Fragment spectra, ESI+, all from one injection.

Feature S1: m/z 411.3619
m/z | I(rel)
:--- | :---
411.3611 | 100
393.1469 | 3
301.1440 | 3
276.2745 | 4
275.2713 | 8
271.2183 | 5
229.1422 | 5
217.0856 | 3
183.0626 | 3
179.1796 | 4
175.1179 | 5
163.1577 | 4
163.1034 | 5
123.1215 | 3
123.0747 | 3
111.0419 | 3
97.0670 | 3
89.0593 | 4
Best ion formula, uncertain: C29H47O+. Retention time: 9.5 min.

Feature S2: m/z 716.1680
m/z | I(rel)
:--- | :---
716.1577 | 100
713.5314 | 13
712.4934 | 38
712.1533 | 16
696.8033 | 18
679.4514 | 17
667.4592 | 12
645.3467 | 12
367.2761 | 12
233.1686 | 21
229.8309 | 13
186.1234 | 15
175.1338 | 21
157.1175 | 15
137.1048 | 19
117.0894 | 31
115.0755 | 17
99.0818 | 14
Low-mass fragments fit 115.0755 C6H11O2+. No formula scored well. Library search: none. Retention time: 9.5 min.

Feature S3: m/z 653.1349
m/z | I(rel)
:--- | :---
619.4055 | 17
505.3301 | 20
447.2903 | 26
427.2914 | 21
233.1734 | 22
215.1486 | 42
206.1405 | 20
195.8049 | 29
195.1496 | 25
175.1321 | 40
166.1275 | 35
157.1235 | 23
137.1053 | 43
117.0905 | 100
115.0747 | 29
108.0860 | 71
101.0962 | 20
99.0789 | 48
Low-mass fragments fit 117.0905 C6H13O2+, 101.0962 C6H13O+. No formula scored well. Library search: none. Retention time: 9.5 min.

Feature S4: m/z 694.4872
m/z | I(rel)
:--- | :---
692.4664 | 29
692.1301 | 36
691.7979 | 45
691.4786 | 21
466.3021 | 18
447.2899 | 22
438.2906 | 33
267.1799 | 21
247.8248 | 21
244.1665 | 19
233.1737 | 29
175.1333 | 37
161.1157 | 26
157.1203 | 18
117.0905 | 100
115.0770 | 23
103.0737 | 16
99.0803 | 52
Low-mass fragments fit 117.0905 C6H13O2+, 99.0803 C6H11O+. No formula scored well. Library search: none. Retention time: 9.6 min.

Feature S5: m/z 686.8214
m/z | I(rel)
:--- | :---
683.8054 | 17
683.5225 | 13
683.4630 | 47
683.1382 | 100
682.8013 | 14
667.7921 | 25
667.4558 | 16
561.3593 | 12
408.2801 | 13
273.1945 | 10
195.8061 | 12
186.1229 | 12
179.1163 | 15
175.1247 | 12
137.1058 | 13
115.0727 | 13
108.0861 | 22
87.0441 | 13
Low-mass fragments fit 87.0441 C4H7O2+. No formula scored well. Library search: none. Retention time: 9.6 min.

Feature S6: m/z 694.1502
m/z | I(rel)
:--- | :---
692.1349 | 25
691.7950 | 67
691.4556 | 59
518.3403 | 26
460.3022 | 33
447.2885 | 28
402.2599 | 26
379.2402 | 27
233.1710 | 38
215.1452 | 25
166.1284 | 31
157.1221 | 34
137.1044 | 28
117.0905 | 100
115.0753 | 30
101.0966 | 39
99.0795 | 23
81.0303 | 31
Low-mass fragments fit 157.1221 C9H17O2+, 117.0905 C6H13O2+, 115.0753 C6H11O2+. No formula scored well. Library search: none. Retention time: 9.6 min.

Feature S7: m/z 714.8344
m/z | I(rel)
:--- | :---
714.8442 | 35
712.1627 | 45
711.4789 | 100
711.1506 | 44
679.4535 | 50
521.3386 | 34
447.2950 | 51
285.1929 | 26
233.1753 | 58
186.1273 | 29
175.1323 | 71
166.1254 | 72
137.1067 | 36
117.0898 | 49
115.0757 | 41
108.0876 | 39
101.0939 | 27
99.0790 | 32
Low-mass fragments fit 137.1067 C8H13N2+, 115.0757 C6H11O2+. No formula scored well. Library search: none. Retention time: 9.6 min.

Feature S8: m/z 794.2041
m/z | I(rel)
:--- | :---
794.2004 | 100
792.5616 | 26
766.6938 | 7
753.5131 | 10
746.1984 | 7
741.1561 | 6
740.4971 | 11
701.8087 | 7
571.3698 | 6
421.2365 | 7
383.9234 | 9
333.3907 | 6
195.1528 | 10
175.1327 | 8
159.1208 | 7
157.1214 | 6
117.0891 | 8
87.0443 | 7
Precursor loses CH4S to 746.1984. Low-mass fragments fit 87.0443 C4H7O2+. No formula scored well. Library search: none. Retention time: 9.6 min.

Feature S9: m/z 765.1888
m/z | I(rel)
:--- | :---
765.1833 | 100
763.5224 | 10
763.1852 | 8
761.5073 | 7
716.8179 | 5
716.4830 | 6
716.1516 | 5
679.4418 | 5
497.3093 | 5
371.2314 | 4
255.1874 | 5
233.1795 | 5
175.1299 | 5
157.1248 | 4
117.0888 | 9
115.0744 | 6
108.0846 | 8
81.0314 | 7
Best ion formula, uncertain: C32H38NaO20+. A better scan would help confirm this. Retention time: 9.6 min.

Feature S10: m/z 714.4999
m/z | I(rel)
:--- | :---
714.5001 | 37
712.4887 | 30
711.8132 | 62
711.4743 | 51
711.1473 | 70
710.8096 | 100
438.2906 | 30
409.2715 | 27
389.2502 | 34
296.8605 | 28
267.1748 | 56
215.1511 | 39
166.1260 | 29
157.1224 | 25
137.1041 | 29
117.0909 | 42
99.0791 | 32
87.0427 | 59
Low-mass fragments fit 157.1224 C9H17O2+, 117.0909 C6H13O2+. No formula scored well. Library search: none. Retention time: 9.7 min.

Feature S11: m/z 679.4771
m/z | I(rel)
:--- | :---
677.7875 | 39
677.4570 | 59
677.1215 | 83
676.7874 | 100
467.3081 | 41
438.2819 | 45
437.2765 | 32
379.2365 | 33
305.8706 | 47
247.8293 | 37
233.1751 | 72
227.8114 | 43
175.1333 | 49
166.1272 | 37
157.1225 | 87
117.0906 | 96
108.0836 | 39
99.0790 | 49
Low-mass fragments fit 157.1225 C9H17O2+, 117.0906 C6H13O2+. No formula scored well. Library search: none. Retention time: 9.7 min.

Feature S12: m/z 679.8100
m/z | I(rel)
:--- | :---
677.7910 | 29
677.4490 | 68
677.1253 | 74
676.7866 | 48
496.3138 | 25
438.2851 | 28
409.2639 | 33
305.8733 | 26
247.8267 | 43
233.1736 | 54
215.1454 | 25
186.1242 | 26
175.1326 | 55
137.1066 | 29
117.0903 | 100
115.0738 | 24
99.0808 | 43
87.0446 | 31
Low-mass fragments fit 137.1066 C8H13N2+, 99.0808 C6H11O+. No formula scored well. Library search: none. Retention time: 9.7 min.

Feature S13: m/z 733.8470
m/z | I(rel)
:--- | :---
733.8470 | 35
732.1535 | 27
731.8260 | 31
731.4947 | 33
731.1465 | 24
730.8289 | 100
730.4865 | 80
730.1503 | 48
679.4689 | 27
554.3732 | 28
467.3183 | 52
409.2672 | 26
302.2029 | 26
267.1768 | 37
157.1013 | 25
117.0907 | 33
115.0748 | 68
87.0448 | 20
Low-mass fragments fit 157.1013 C12H13+, 117.0907 C6H13O2+. No formula scored well. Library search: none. Retention time: 9.9 min.

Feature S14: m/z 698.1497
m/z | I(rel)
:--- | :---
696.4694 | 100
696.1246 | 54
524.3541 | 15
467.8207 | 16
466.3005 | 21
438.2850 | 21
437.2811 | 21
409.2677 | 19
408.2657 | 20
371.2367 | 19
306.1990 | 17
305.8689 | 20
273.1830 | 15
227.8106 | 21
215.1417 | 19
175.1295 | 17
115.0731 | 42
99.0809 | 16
Low-mass fragments fit 99.0809 C6H11O+. No formula scored well. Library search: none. Retention time: 9.9 min.

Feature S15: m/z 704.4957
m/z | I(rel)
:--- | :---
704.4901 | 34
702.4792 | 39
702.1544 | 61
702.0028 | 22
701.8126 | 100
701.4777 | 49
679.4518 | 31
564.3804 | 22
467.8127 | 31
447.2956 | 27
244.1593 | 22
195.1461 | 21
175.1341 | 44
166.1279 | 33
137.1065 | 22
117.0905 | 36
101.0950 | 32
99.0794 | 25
Low-mass fragments fit 137.1065 C8H13N2+, 117.0905 C6H13O2+. No formula scored well. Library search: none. Retention time: 9.9 min.

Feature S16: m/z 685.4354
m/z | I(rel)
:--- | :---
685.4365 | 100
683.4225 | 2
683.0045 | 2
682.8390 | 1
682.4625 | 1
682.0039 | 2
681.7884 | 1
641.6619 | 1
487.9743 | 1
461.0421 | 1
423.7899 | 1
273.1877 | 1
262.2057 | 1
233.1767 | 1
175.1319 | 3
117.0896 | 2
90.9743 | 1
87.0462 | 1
Composition C42H63NaO4P+; not identified further. This ion alone may not settle the call. Retention time: 10.0 min.

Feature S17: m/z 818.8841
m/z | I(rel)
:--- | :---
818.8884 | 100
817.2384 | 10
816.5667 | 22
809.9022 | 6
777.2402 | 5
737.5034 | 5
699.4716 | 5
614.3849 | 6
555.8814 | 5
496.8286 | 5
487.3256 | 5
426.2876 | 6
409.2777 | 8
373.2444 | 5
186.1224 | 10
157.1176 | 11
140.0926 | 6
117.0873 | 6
Low-mass fragments fit 140.0926 C5H10N5+. No formula scored well. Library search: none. Retention time: 10.1 min.

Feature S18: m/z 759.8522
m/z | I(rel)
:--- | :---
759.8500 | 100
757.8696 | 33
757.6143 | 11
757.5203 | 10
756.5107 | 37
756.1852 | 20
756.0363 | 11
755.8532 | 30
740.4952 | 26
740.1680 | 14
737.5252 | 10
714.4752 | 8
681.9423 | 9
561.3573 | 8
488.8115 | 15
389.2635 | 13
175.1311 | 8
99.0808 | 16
Low-mass fragments fit 99.0808 C6H11O+. No formula scored well. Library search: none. Retention time: 10.2 min.

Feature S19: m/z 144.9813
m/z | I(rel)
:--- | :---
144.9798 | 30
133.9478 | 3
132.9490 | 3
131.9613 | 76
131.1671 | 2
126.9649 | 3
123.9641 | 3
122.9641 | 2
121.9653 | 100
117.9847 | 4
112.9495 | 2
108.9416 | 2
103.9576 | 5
Reads as inorganic or metal-containing ion. Retention time: 10.3 min.

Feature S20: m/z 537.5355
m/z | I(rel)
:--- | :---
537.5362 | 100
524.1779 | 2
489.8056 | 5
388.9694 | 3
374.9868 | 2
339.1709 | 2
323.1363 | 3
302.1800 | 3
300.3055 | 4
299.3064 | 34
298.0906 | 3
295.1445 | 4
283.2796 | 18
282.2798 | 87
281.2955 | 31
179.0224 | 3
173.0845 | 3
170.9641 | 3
Composition C34H69N2O2+; not identified further. A better scan would help confirm this. Retention time: 10.4 min.
